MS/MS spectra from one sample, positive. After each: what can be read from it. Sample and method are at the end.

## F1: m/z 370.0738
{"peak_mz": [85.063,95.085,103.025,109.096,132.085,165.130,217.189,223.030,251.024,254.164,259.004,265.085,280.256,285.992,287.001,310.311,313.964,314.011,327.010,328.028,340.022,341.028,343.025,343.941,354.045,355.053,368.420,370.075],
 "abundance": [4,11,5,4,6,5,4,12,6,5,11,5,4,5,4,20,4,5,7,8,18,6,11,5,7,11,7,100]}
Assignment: Mass differences fit C4H8 to 314.011. By mass alone: 95.085 C7H11+. Formula: undetermined. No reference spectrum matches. RT 476 s.

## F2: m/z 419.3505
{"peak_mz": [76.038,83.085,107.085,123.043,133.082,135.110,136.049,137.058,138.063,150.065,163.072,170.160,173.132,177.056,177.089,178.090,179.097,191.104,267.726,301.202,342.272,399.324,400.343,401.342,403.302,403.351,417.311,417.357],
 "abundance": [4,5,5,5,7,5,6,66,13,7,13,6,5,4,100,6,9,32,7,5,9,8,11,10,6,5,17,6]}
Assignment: C27H47O3+; most likely C27H46O3 as [M+H]+. No structure assigned. RT 462 s.
Candidates for C27H46O3 [M+H]+, with the chance of each: 0.15 Cc1cc(O)cc2c1OC(C)(CCCC(C)CCCC(C)CCCC(C)CO)CC2; 0.85 something else
Annotated peaks: m/z 83.085 C6H11+; m/z 107.085 C8H11+; m/z 123.043 C7H7O2+; m/z 137.058 C8H9O2+; m/z 177.089 C11H13O2+; m/z 191.104 C12H15O2+

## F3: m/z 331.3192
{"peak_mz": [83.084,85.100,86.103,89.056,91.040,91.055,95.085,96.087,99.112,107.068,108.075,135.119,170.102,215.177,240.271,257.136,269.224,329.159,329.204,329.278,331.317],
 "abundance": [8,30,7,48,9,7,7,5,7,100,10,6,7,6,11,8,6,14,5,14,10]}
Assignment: C20H43O3+; most likely C20H42O3 as [M+H]+. No structure assigned. RT 482 s.
Candidates for C20H42O3 [M+H]+, with the chance of each: 0.41 2-(2-hexadecoxyethoxy)ethanol, CCCCCCCCCCCCCCCCOCCOCCO; 0.09 1-O-hexadecyl-2-O-methyl-glycerol, CCCCCCCCCCCCCCCCOCC(CO)OC; 0.50 something else
Annotated peaks: m/z 83.084 C6H11+; m/z 85.100 C6H13+; m/z 95.085 C7H11+; m/z 107.068 C4H11O3+; m/z 331.317 precursor

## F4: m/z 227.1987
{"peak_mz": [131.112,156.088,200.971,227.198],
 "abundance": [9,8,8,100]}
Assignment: Tentative composition C14H27O2+. RT 418 s.

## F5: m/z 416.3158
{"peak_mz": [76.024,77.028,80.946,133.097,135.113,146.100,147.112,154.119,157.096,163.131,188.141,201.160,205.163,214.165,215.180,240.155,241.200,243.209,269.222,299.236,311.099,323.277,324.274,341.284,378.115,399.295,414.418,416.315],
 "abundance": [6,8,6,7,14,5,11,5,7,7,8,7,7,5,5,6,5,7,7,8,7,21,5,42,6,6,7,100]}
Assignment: The ion is C26H42NO3+. This scan alone may not settle the call. RT 625 s.

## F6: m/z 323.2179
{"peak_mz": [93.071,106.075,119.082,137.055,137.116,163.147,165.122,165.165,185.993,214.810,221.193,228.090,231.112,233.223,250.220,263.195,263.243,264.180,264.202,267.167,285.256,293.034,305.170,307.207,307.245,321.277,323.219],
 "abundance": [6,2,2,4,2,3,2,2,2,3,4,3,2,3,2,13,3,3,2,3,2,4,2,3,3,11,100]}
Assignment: Mass differences fit C2H4O2 to 263.195. By mass alone: 163.147 C12H19+. Formula: undetermined. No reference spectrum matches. RT 413 s.

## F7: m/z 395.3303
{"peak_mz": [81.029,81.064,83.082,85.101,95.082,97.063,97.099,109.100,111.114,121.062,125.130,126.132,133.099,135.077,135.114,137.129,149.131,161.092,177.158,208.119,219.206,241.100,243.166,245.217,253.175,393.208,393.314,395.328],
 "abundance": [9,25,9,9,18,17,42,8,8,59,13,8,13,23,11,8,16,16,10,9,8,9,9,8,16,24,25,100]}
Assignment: Tentative composition C28H43O+. The call may need more than this one scan. RT 527 s.

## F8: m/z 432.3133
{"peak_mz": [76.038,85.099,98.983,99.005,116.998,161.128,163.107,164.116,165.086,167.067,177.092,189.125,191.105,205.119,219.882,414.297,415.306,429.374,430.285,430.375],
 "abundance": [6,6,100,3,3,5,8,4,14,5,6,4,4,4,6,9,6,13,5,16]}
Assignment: By mass alone: 85.099 C6H13+, 76.038 C2H6NO2+. Formula: undetermined. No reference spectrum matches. RT 571 s.

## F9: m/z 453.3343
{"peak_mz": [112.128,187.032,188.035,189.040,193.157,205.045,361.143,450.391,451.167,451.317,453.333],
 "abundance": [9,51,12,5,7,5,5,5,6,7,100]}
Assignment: Tentative composition C30H45O3+. This scan alone may not settle the call. RT 614 s.

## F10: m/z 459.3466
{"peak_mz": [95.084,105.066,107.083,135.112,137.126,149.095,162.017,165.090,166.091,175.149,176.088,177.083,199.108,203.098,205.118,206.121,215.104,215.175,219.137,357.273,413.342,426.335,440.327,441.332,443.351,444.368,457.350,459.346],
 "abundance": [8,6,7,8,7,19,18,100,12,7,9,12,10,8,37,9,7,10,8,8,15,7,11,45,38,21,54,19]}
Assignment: The ion is C29H47O4+. This scan alone may not settle the call. RT 438 s.
Annotated peaks: m/z 95.084 C7H11+; m/z 107.083 C8H11+; m/z 149.095 C10H13O+; m/z 165.090 C10H13O2+; m/z 199.108 C14H15O+; m/z 205.118 C13H17O2+; m/z 215.104 C14H15O2+; m/z 215.175 C16H23+; m/z 219.137 C14H19O2+; m/z 357.273 C24H37O2+; m/z 441.332 C29H45O3+ (H2O lost); m/z 459.346 precursor

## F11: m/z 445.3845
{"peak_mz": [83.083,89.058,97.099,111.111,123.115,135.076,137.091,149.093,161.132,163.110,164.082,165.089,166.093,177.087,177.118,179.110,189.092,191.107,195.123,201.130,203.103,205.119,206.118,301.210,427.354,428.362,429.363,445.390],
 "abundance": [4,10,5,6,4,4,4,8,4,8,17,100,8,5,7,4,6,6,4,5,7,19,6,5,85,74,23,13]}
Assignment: By mass alone: 97.099 C7H13+, 89.058 C4H9O2+. Formula: undetermined. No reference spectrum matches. RT 484 s.

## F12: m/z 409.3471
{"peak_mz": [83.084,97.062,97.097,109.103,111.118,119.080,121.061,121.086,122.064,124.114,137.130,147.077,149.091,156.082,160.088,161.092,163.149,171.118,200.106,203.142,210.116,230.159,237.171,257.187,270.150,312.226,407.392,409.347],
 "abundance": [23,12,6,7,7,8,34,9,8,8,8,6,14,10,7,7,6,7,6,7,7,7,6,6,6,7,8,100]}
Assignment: By mass alone: 83.084 C6H11+. Formula: undetermined. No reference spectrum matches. RT 572 s.

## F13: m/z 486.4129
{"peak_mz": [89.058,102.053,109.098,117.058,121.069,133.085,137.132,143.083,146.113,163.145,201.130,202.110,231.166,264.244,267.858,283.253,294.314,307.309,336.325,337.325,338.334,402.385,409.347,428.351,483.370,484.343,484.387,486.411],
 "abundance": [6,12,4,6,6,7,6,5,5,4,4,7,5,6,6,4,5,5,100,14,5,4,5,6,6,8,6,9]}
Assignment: By mass alone: 102.053 C4H8NO2+, 89.058 C4H9O2+. Tentative formulas, best first: C28H56NO5+ 0.38. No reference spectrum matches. RT 450 s.

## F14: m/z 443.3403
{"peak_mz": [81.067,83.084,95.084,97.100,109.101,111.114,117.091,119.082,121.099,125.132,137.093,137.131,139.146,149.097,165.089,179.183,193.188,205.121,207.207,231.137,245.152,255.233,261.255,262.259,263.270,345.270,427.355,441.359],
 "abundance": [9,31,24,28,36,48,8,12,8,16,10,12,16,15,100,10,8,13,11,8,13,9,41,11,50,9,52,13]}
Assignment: By mass alone: 139.146 C10H19+, 137.131 C10H17+, 125.132 C9H17+, 109.101 C8H13+, 97.100 C7H13+, 95.084 C7H11+, 83.084 C6H11+. Formula: undetermined. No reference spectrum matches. RT 463 s.

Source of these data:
Species: Homo sapiens
Mass spectrometer: maXis
Study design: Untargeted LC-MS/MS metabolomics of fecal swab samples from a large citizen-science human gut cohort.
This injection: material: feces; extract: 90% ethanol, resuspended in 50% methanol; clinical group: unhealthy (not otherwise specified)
Dataset: AmericanGut3K dataset
Accession: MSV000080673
